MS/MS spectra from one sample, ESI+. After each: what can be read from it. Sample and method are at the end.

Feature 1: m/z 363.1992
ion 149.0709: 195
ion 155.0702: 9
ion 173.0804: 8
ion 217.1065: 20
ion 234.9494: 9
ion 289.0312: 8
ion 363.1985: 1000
Composition C15H32NaO8+; not identified further. This ion alone may not settle the call. RT = 145 s

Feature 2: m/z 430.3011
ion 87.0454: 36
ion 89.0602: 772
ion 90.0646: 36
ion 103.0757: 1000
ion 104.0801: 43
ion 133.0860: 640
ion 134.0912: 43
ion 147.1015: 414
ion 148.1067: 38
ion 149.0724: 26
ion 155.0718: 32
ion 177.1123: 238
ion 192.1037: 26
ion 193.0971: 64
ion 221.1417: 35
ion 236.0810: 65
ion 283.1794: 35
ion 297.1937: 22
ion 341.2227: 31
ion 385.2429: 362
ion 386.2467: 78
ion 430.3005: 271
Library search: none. No confident formula. Mass differences fit C2H7N to 385.2429. Fragments with one fitting formula: 89.0602 C4H9O2+. Often a marker: 89.0602 (polyethylene glycol unit); isomers are possible. RT = 145 s

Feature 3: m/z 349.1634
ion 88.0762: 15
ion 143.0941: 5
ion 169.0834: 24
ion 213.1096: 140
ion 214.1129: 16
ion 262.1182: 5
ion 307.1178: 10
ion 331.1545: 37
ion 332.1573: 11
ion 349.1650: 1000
Ion formula probably C14H30KO7+. This ion alone may not settle the call. RT = 147 s

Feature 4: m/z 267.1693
ion 83.0860: 312 C6H11+
ion 84.0893: 26
ion 121.0761: 78 C7H9N2+
ion 123.0917: 47 C7H11N2+
ion 124.0758: 33
ion 149.0708: 266 C8H9N2O+
ion 150.0744: 25
ion 167.0813: 1000 C8H11N2O2+
ion 168.0849: 114
ion 193.0969: 30
ion 249.1592: 21
Ion formula probably C14H23N2O3+. RT = 147 s

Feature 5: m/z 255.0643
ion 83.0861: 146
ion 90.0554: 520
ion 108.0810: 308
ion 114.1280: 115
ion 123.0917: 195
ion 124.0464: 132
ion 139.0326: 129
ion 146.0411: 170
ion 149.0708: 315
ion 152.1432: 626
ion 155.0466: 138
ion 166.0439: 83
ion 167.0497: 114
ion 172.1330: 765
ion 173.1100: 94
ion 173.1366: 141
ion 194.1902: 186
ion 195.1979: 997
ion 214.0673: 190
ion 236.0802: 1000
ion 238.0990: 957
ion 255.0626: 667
Ion formula probably C10H16KO5+. This ion alone may not settle the call. Some main peaks are unassigned, so the spectrum may be mixed. RT = 149 s

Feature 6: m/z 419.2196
ion 106.0654: 53 C7H8N+
ion 108.0685: 57
ion 123.0918: 1000 C7H11N2+
ion 124.0953: 83
ion 149.0709: 246 C8H9N2O+
ion 150.0744: 26
ion 271.1550: 130 C15H19N4O+
ion 272.1585: 28
ion 297.1340: 59 C16H17N4O2+
[M+H]+ of C23H26N6O2; a weak lead is Cc1ccc(NC(=O)NC(C)c2ccccn2)cc1NC(=O)NC(C)c1ccccn1 or something close to it. Likely class: Benzene and substituted derivatives. RT = 149 s

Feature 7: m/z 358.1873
ion 89.0602: 96
ion 103.0757: 156 C5H11O2+
ion 121.0763: 20
ion 122.0840: 157
ion 123.0919: 172 C7H11N2+
ion 133.0858: 70
ion 147.1015: 65 C7H15O3+
ion 149.0709: 320 C8H9N2O+
ion 149.1073: 122 C9H13N2+
ion 150.0745: 33
ion 166.0974: 210 C8H12N3O+
ion 167.1178: 1000 C9H15N2O+
ion 168.1214: 116
ion 175.0864: 82 C10H11N2O+
ion 193.0970: 165 C10H13N2O2+
ion 194.1004: 22
ion 302.0444: 23
ion 315.1810: 56 C17H23N4O2+ (HNCO lost)
ion 341.2171: 40
ion 358.1870: 68 C18H24N5O3+ precursor
Likely formula C18H23N5O3 ([M+H]+, ion C18H24N5O3+). RT = 150 s

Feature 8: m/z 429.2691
ion 87.0445: 58 C4H7O2+
ion 89.0602: 935 C4H9O2+
ion 90.0635: 48
ion 103.0757: 1000 C5H11O2+
ion 104.0790: 64
ion 117.0910: 27
ion 133.0859: 504 C6H13O3+
ion 134.0892: 44
ion 147.1014: 268 C7H15O3+
ion 148.1049: 21
ion 177.1120: 92 C8H17O4+
ion 196.2057: 178
ion 197.2093: 59
[M+H]+ of C19H40O10, probably nonaethylene glycol monomethyl ether, COCCOCCOCCOCCOCCOCCOCCOCCOCCO. Likely class: Organooxygen compounds. RT = 151 s.
Structure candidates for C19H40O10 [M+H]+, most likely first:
  nonaethylene glycol monomethyl ether, COCCOCCOCCOCCOCCOCCOCCOCCOCCO, p=76%
  something else, p=24%

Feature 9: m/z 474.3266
ion 87.0447: 50 C4H7O2+
ion 89.0602: 780 C4H9O2+
ion 90.0635: 31
ion 103.0757: 1000 C5H11O2+
ion 104.0791: 54
ion 117.0909: 22
ion 131.0702: 24
ion 133.0859: 693 C6H13O3+
ion 134.0895: 46
ion 147.1015: 504 C7H15O3+
ion 148.1046: 39
ion 177.1120: 240 C8H17O4+
ion 191.1278: 27
ion 193.0972: 29
ion 221.1378: 34
ion 341.2165: 27
ion 385.2421: 24
ion 429.2690: 281 C19H41O10+ (C2H7N lost)
ion 430.2728: 83
ion 447.3452: 20
ion 474.3267: 376 C21H48NO10+ precursor
Likely formula C21H44O10 ([M+NH4]+, ion C21H48NO10+). Likely class: Organooxygen compounds. A better scan would help confirm this. RT = 152 s

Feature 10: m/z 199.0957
ion 83.0860: 70 C6H11+
ion 84.0894: 107
ion 85.0927: 42
ion 89.0602: 116 C4H9O2+
ion 111.0443: 1000 C6H7O2+ (C4H8O2 lost)
ion 112.0476: 80
ion 114.1279: 124
ion 115.1313: 323
ion 116.1348: 164
ion 155.0701: 214
Ion formula probably C10H15O4+. RT = 153 s

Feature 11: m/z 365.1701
ion 88.0398: 29
ion 111.0442: 36
ion 149.0709: 1000 C8H9N2O+
ion 150.0746: 105
ion 155.0701: 106
ion 173.0807: 108
ion 213.1020: 26
ion 217.1068: 145 C10H17O5+
ion 259.1071: 28
ion 261.1330: 39
Ion formula probably C18H25N2O6+. A better scan would help confirm this. RT = 153 s

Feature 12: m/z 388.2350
ion 95.0163: 82
ion 103.0757: 1000 C5H11O2+
ion 104.0789: 62
ion 109.0318: 106
ion 111.0443: 30
ion 121.0317: 36
ion 135.0471: 259
ion 140.0681: 41
ion 147.0471: 198
ion 147.1015: 485 C7H15O3+
ion 148.1047: 37
ion 155.0701: 163
ion 165.0578: 27
ion 173.0807: 53
ion 179.0733: 70
ion 191.0732: 49
ion 217.1070: 28
ion 223.0995: 37
ion 235.0992: 56
ion 353.1985: 51 C20H25N4O2+ (H2O + NH3 lost)
ion 371.2087: 27
Ion formula probably C20H30N5O3+. This ion alone may not settle the call. RT = 155 s

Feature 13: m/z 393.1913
ion 149.0233: 17 C8H5O3+
ion 150.0266: 10
ion 213.1095: 22
ion 257.1356: 118 C20H17+
ion 258.1391: 16
ion 375.1801: 17 C21H27O6+ (H2O lost)
ion 376.1838: 5
ion 393.1911: 1000 C21H29O7+ precursor
Ion formula probably C21H29O7+. This spectrum alone may not be enough to confirm it. RT = 155 s

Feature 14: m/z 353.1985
ion 77.0059: 24
ion 89.0603: 35
ion 95.0174: 113
ion 99.0444: 45 C5H7O2+
ion 103.0757: 1000 C5H11O2+
ion 104.0803: 40
ion 109.0318: 110
ion 121.0319: 25
ion 135.0472: 115
ion 147.0471: 107
ion 147.1015: 172
ion 213.0078: 40
Ion formula probably C20H25N4O2+. This ion alone may not settle the call. RT = 156 s

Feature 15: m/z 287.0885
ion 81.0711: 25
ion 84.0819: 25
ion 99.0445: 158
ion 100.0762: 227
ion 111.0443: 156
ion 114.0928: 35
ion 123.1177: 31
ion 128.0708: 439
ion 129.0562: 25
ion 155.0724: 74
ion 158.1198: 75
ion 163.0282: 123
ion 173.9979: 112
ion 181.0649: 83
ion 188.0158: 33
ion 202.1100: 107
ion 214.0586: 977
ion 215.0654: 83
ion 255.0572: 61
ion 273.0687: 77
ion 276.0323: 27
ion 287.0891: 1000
Composition C11H20KO6+; not identified further. This ion alone may not settle the call. RT = 156 s

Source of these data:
Source: Homo sapiens
Mass spectrometer: Q Exactive
Study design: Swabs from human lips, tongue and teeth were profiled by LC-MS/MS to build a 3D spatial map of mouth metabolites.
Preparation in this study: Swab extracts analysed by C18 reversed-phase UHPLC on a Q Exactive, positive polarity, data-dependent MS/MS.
Material: mouth swab
Method: C18 RP-UHPLC, Q Exactive, positive mode
Project: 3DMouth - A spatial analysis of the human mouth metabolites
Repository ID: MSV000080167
